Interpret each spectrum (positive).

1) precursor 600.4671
89.0604	999 C4H9O2+
133.0862	393 C6H13O3+
81.0706	132 C6H9+
85.1019	131 C6H13+
95.0860	122 C7H11+
177.1123	52 C8H17O4+
83.0863	52 C6H11+
93.0706	50 C7H9+
311.1169	49
119.0941	49
96.0891	48
87.0447	47 C4H7O2+
341.9458	47
289.2925	46
117.0918	46 C6H13O2+
549.5663	45
426.0513	42
438.2269	39
What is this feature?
[M+NH4]+ of C30H62O10; probably Polidocanol, CCCCCCCCCCCCOCCOCCOCCOCCOCCOCCOCCOCCOCCO or a near isomer. Class: Organooxygen compounds. Retention time: 9.8 min.
Possible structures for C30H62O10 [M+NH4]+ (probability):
  Polidocanol, CCCCCCCCCCCCOCCOCCOCCOCCOCCOCCOCCOCCOCCO: 0.83
  other: 0.17

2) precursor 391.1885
149.0236	999 C8H5O3+
391.1884	694 C23H28NaO4+ precursor
355.2625	53
309.2588	46
167.0341	42 C8H7O4+
145.1022	39
373.2740	24
151.1108	21
286.0346	21
159.1169	21
What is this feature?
C23H28NaO4+; most likely C23H28O4 as [M+Na]+. No structure assigned. This ion alone may not settle the call. Retention time: 10.0 min.

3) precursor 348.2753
89.0239	999 C3H5O3+
90.9771	760
145.0856	342 C7H13O3+
111.0207	293
180.1745	261 C12H22N+
231.8753	253
76.9598	209
Which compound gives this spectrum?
Tentative composition C18H38NO5+. Retention time: 9.9 min.

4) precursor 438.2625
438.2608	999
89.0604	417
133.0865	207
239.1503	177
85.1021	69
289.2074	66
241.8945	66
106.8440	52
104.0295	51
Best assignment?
Fragments with one fitting formula: 133.0865 C6H13O3+, 89.0604 C4H9O2+. Retention time: 10.0 min.

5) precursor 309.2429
179.1433	999 C12H19O+
135.1171	364 C10H15+
277.2164	363 C18H29O2+ (loss of CH4O)
93.0706	266 C7H9+
99.0810	260 C6H11O+
81.0706	229 C6H9+
121.1015	210 C9H13+
79.0550	208 C6H7+
107.0861	202 C8H11+
95.0861	191 C7H11+
151.1121	179 C10H15O+
161.1330	144 C12H17+
105.0703	136 C8H9+
119.0861	115 C9H11+
133.1013	106 C10H13+
109.1014	103 C8H13+
91.0549	99 C7H7+
149.1326	98 C11H17+
Identity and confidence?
Likely the lipid FA 18:3;O methyl ester (C19H32O3, [M+H]+). Retention time: 10.1 min.

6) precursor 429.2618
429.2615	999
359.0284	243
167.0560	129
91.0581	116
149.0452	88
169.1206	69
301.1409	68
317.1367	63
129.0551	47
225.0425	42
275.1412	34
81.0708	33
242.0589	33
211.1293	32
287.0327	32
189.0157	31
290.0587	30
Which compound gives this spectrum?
Reads as siloxane background ion. Retention time: 10.1 min.

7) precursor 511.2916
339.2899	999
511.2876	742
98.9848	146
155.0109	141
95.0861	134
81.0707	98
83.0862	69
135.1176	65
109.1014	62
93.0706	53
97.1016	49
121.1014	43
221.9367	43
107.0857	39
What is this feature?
Fragments with one fitting formula: 135.1176 C10H15+, 109.1014 C8H13+, 95.0861 C7H11+, 93.0706 C7H9+, 83.0862 C6H11+, 81.0707 C6H9+. Retention time: 9.7 min.

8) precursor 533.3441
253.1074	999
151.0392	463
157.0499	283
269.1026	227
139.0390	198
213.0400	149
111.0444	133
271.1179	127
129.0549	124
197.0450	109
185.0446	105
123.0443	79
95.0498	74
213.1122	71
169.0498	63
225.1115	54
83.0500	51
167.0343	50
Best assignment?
Fragments with one fitting formula: 129.0549 C6H9O3+, 123.0443 C7H7O2+, 111.0444 C6H7O2+, 95.0498 C6H7O+, 83.0500 C5H7O+. Retention time: 9.9 min.

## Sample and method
Organism: Mus musculus
MS platform: Q Exactive
Preparation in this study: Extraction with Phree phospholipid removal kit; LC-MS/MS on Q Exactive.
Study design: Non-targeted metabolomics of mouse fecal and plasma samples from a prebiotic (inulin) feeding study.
This injection: treatment: inulin prebiotic; material: plasma; extract: Phree phospholipid removal kit
Project: Plasma and Fecal Samples
Keywords: metabolomics, plasma
